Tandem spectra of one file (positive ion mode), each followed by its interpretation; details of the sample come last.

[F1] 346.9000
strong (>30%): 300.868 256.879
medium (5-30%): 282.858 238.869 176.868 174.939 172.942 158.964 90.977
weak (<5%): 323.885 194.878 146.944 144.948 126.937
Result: Reads as inorganic or metal-containing ion. Confidence 0.80. RT = 35 s

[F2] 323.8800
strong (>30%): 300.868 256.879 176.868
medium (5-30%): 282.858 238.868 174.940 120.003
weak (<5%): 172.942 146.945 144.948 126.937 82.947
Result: Reads as inorganic or metal-containing ion. Confidence 0.80. RT = 35 s

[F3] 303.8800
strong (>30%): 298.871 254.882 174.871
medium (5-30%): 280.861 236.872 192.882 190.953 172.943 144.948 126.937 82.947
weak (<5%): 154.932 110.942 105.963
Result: Reads as inorganic or metal-containing ion. Confidence 0.65. RT = 34 s

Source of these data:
Species: Pseudo-nitzschia hasleana
Acquired on: Q-Exactive
This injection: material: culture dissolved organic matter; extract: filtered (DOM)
Study: Pseudonitzschia Metabolomes
Tags: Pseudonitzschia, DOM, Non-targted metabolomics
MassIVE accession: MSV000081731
